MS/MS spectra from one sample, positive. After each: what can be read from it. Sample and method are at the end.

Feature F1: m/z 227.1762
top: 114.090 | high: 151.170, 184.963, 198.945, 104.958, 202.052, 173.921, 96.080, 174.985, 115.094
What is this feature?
The ion is C12H23N2O2+. A better scan would help confirm this. Much of the strong signal is not assigned to this ion. It comes off at 157 s.

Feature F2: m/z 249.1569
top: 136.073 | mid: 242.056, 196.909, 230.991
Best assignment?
The ion is C12H22N2NaO2+. A better scan would help confirm this. It comes off at 157 s.

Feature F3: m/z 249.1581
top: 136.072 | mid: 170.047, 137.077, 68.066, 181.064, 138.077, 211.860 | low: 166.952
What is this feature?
The ion is C12H22N2NaO2+. A better scan would help confirm this. It comes off at 161 s.

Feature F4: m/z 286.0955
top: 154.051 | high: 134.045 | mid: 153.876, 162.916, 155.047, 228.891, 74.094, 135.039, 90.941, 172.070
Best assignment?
Tentatively Fludarabine, Nc1nc(F)nc2c1ncn2C1OC(CO)C(O)C1O (C10H12FN5O4, [M+H]+). Likely class: Purine nucleosides. It comes off at 165 s.
Possible structures for C10H12FN5O4 [M+H]+ (probability): Fludarabine, Nc1nc(F)nc2c1ncn2C1OC(CO)C(O)C1O, p=0.65; Nc1nc(F)nc2c1ncn2C1(CO)OCC(O)C1O, p=0.06; OCC1OC(Nc2nc(F)nc3nc[nH]c23)C(O)C1O, p=0.06; something else, p=0.23

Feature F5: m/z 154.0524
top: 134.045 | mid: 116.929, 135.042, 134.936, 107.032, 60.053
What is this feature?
Tentatively 2-Fluoroadenine, Nc1nc(F)nc2nc[nH]c12 (C5H4FN5, [M+H]+). Likely class: Imidazopyrimidines. It comes off at 166 s.
Possible structures for C5H4FN5 [M+H]+ (probability): 2-Fluoroadenine, Nc1nc(F)nc2nc[nH]c12, p=0.64; something else, p=0.36

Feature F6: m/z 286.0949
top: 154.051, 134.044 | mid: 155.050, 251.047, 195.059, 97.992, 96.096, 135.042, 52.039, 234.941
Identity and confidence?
Tentatively Fludarabine, Nc1nc(F)nc2c1ncn2C1OC(CO)C(O)C1O (C10H12FN5O4, [M+H]+). Likely class: Purine nucleosides. It comes off at 166 s.
Possible structures for C10H12FN5O4 [M+H]+ (probability): Fludarabine, Nc1nc(F)nc2c1ncn2C1OC(CO)C(O)C1O, p=0.66; Nc1nc(F)nc2c1ncn2C1(CO)OCC(O)C1O, p=0.06; OCC1OC(Nc2nc(F)nc3nc[nH]c23)C(O)C1O, p=0.06; something else, p=0.22

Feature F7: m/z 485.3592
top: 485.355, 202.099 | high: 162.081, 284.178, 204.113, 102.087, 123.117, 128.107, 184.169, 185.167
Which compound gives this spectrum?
The ion is C26H49N2O6+. A better scan would help confirm this. It comes off at 168 s.

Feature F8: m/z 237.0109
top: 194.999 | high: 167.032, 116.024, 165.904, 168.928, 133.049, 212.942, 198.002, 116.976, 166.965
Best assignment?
Main product ions: 198.002 C3H8N3O3S2+, 116.976 C2HN2O2S+. Tentatively Methazolamide, CC(=O)N=c1sc(S(N)(=O)=O)nn1C (C5H8N4O3S2, [M+H]+). It comes off at 170 s.

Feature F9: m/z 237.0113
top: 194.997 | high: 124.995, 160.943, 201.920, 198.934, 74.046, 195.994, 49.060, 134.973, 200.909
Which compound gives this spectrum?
The ion is C5H9N4O3S2+. Much of the strong signal is not assigned to this ion. It comes off at 172 s.

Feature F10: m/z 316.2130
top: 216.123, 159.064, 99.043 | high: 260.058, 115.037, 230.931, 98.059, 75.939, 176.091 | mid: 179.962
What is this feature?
Tentative composition C16H30NO5+. It comes off at 174 s.

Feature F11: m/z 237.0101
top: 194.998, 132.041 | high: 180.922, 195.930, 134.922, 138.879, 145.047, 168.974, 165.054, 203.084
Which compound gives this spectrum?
Peaks explained: 168.974 C2H5N2O3S2+, 132.041 C3H6N3O3+. Likely Methazolamide, CC(=O)N=c1sc(S(N)(=O)=O)nn1C (C5H8N4O3S2, [M+H]+). Much of the strong signal is not assigned to this ion. It comes off at 177 s.

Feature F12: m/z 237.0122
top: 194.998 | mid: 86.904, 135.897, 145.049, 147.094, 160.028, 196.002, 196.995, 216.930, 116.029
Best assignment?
The ion is C5H9N4O3S2+. Much of the strong signal is not assigned to this ion. It comes off at 183 s.

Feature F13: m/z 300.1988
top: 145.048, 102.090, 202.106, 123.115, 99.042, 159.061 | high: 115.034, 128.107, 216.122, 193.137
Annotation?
Reads as magnesium adduct ion (MgC12H31NO4Na+). It comes off at 187 s.

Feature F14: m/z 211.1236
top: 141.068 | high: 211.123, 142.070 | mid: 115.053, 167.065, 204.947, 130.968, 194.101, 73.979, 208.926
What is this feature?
Likely naphazoline, c1ccc2c(CC3=NCCN3)cccc2c1 (C14H14N2, [M+H]+). Likely class: Naphthalenes. It comes off at 188 s.
Possible structures for C14H14N2 [M+H]+ (probability): naphazoline, c1ccc2c(CC3=NCCN3)cccc2c1, p=0.87; something else, p=0.13

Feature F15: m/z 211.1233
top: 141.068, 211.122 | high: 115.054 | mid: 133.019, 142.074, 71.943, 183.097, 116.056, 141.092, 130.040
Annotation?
Tentatively naphazoline, c1ccc2c(CC3=NCCN3)cccc2c1 (C14H14N2, [M+H]+). It comes off at 190 s.

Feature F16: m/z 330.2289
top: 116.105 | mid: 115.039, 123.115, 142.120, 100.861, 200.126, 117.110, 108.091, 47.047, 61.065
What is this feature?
Likely formula C17H31NO5 ([M+H]+, ion C17H32NO5+). A better scan would help confirm this. It comes off at 191 s.

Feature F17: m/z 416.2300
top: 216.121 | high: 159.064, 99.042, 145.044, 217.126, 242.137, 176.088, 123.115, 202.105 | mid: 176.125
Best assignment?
Likely formula C20H33NO8 ([M+H]+, ion C20H34NO8+). A better scan would help confirm this. It comes off at 191 s.
Possible structures for C20H33NO8 [M+H]+ (probability): COC(=O)CCC(=O)OCCN1C(C)(C)CC(OC(=O)CCC(=O)O)CC1(C)C (in silico), p=0.14; something else, p=0.86

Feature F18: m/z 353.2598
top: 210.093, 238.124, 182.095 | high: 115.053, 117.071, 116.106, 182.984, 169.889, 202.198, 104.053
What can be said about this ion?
Fragments: 238.124 C16H16NO+, 210.093 C14H12NO+. Tentative composition C23H33N2O+. Much of the strong signal is not assigned to this ion. It comes off at 209 s.

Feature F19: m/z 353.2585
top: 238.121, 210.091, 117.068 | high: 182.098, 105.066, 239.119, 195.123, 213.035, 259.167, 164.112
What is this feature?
The ion is C23H33N2O+. Much of the strong signal is not assigned to this ion. It comes off at 212 s.

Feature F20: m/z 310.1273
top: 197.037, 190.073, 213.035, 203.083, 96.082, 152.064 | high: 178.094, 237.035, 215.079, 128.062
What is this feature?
Tentative composition C19H20NOS+. Much of the strong signal is not assigned to this ion. It comes off at 217 s.

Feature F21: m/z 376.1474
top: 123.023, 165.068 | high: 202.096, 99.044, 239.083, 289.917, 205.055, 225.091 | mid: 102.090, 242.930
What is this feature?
Fragments: 225.091 C15H13O2+, 102.090 C5H12NO+, 99.044 C5H7O2+. Tentatively Haloperidol, O=C(CCCN1CCC(O)(c2ccc(Cl)cc2)CC1)c1ccc(F)cc1 (C21H23ClFNO2, [M+H]+). Likely class: Organooxygen compounds. It comes off at 217 s.
Possible structures for C21H23ClFNO2 [M+H]+ (probability): Haloperidol, O=C(CCCN1CCC(O)(c2ccc(Cl)cc2)CC1)c1ccc(F)cc1, p=0.62; O=C(CCCN1CCC(O)(c2ccc(Cl)cc2)CC1)c1ccccc1F, p=0.07; something else, p=0.31

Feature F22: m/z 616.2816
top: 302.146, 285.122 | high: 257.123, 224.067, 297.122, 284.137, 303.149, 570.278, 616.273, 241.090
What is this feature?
Tentative composition C33H38N5O7+. A better scan would help confirm this. It comes off at 220 s.
Possible structures for C33H37N5O7 [M+H]+ (probability): CN1CC(C(=O)NC2(C)OC3(O)C4CCCN4C(=O)C(Cc4ccccc4)N3C2=O)CC2c3cccc(NC=O)c3C(=O)CC21, p=0.14; CN1CC(O)(C(=O)NC2(C)OC3(O)C4CCCN4C(=O)C(Cc4ccccc4)N3C2=O)C(O)C2=C3C=CC=C4NC=C(CC21)C43, p=0.10; something else, p=0.76

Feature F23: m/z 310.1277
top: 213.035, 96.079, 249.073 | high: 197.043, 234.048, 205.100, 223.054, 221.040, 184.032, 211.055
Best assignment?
Likely formula C19H19NOS ([M+H]+, ion C19H20NOS+). A better scan would help confirm this. It comes off at 221 s.
Possible structures for C19H19NOS [M+H]+ (probability): Ketotifen, CN1CCC(=C2c3ccccc3CC(=O)c3sccc32)CC1, p=0.26; CN1CCC(=C2c3ccccc3C(O)=Cc3ccsc32)CC1, p=0.05; 9-(1-methylpiperidin-4-ylidene)thioxanthene 10-oxide, CN1CCC(=C2c3ccccc3S(=O)c3ccccc32)CC1, p=0.04; something else, p=0.65

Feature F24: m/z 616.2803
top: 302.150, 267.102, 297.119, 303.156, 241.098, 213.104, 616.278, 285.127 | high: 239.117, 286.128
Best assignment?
Tentative composition C33H38N5O7+. A better scan would help confirm this. It comes off at 221 s.
Possible structures for C33H37N5O7 [M+H]+ (probability): CN1CC(C(=O)NC2(C)OC3(O)C4CCCN4C(=O)C(Cc4ccccc4)N3C2=O)CC2c3cccc(NC=O)c3C(=O)CC21, p=0.17; CN1CC(O)(C(=O)NC2(C)OC3(O)C4CCCN4C(=O)C(Cc4ccccc4)N3C2=O)C(O)C2=C3C=CC=C4NC=C(CC21)C43, p=0.12; something else, p=0.71

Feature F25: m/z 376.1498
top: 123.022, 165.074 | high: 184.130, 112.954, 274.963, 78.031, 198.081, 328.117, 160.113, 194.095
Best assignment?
Tentatively Haloperidol, O=C(CCCN1CCC(O)(c2ccc(Cl)cc2)CC1)c1ccc(F)cc1 (C21H23ClFNO2, [M+H]+). Much of the strong signal is not assigned to this ion. It comes off at 223 s.

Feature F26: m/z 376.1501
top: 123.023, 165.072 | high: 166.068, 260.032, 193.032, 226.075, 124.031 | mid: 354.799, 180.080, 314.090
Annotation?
Tentatively Haloperidol, O=C(CCCN1CCC(O)(c2ccc(Cl)cc2)CC1)c1ccc(F)cc1 (C21H23ClFNO2, [M+H]+). Likely class: Organooxygen compounds. It comes off at 224 s.
Possible structures for C21H23ClFNO2 [M+H]+ (probability): Haloperidol, O=C(CCCN1CCC(O)(c2ccc(Cl)cc2)CC1)c1ccc(F)cc1, p=0.62; O=C(CCCN1CCC(O)(c2ccc(Cl)cc2)CC1)c1ccccc1F, p=0.06; something else, p=0.32

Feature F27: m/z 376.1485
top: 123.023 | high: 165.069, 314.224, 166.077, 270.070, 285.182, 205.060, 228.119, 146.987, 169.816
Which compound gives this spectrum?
Tentatively Haloperidol, O=C(CCCN1CCC(O)(c2ccc(Cl)cc2)CC1)c1ccc(F)cc1 (C21H23ClFNO2, [M+H]+). Likely class: Organooxygen compounds. It comes off at 226 s.
Possible structures for C21H23ClFNO2 [M+H]+ (probability): Haloperidol, O=C(CCCN1CCC(O)(c2ccc(Cl)cc2)CC1)c1ccc(F)cc1, p=0.62; O=C(CCCN1CCC(O)(c2ccc(Cl)cc2)CC1)c1ccccc1F, p=0.08; something else, p=0.30

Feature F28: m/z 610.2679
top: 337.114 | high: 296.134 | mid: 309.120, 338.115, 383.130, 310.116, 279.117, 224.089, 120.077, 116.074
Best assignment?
Tentative composition C32H37N5NaO6+. This ion alone may not settle the call. It comes off at 231 s.

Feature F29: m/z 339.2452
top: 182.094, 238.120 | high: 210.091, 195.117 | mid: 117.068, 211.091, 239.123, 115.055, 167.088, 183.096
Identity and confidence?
Main product ions: 238.120 C16H16NO+, 210.091 C14H12NO+, 195.117 C15H15+, 182.094 C13H12N+, 117.068 C9H9+, 115.055 C9H7+. Likely formula C22H30N2O ([M+H]+, ion C22H31N2O+). Likely class: Benzene and substituted derivatives. It comes off at 231 s.
Possible structures (probability): 4-[di(propan-2-yl)amino]-2,2-diphenylbutanamide, CC(C)N(CCC(C(N)=O)(c1ccccc1)c1ccccc1)C(C)C as [M+H]+, p=0.29; (4-amino-4-oxo-3,3-diphenylbutyl)-triethylazanium, CC[N+](CC)(CC)CCC(C(N)=O)(c1ccccc1)c1ccccc1 as [M]+, p=0.12; something else, p=0.59

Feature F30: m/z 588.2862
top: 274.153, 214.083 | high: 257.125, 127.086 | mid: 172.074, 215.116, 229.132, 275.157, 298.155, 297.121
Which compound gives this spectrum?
Likely formula C32H37N5O6 ([M+H]+, ion C32H38N5O6+). It comes off at 232 s.
Possible structures for C32H37N5O6 [M+H]+ (probability): CN1CC(C(=O)NC2(C)OC3(O)C4CCCN4C(=O)C(Cc4ccccc4)N3C2=O)CC2c3cccc(N)c3C(=O)CC21, p=0.34; something else, p=0.66

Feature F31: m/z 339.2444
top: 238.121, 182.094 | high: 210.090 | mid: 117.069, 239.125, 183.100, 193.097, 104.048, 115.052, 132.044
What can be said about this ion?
Likely formula C22H30N2O ([M+H]+, ion C22H31N2O+). Likely class: Benzene and substituted derivatives. It comes off at 232 s.
Possible structures (probability): 4-[di(propan-2-yl)amino]-2,2-diphenylbutanamide, CC(C)N(CCC(C(N)=O)(c1ccccc1)c1ccccc1)C(C)C as [M+H]+, p=0.29; (4-amino-4-oxo-3,3-diphenylbutyl)-triethylazanium, CC[N+](CC)(CC)CCC(C(N)=O)(c1ccccc1)c1ccccc1 as [M]+, p=0.12; something else, p=0.59

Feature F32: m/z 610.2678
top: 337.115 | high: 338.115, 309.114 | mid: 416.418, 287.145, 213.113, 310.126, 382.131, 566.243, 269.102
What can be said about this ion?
Likely formula C32H37N5O6 ([M+Na]+, ion C32H37N5NaO6+). This ion alone may not settle the call. It comes off at 232 s.

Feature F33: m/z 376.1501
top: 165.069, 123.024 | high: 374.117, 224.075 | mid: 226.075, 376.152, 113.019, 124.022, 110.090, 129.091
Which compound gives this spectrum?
Tentatively Haloperidol, O=C(CCCN1CCC(O)(c2ccc(Cl)cc2)CC1)c1ccc(F)cc1 (C21H23ClFNO2, [M+H]+). Likely class: Organooxygen compounds. It comes off at 238 s.
Possible structures for C21H23ClFNO2 [M+H]+ (probability): Haloperidol, O=C(CCCN1CCC(O)(c2ccc(Cl)cc2)CC1)c1ccc(F)cc1, p=0.62; O=C(CCCN1CCC(O)(c2ccc(Cl)cc2)CC1)c1ccccc1F, p=0.09; O=C(CCCN1CCC(O)(c2ccc(Cl)cc2)CC1)c1cccc(F)c1, p=0.04; something else, p=0.25

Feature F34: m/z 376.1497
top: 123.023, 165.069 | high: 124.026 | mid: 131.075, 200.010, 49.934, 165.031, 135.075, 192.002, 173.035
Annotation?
Tentatively Haloperidol, O=C(CCCN1CCC(O)(c2ccc(Cl)cc2)CC1)c1ccc(F)cc1 (C21H23ClFNO2, [M+H]+). Likely class: Organooxygen compounds. It comes off at 242 s.
Possible structures for C21H23ClFNO2 [M+H]+ (probability): Haloperidol, O=C(CCCN1CCC(O)(c2ccc(Cl)cc2)CC1)c1ccc(F)cc1, p=0.62; O=C(CCCN1CCC(O)(c2ccc(Cl)cc2)CC1)c1ccccc1F, p=0.20; something else, p=0.18

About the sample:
MS platform: maXis
This injection: extract: methanol; run type: standard; dose: 10 µM
Dataset: NIH Pharmacologically Active Library
Accession: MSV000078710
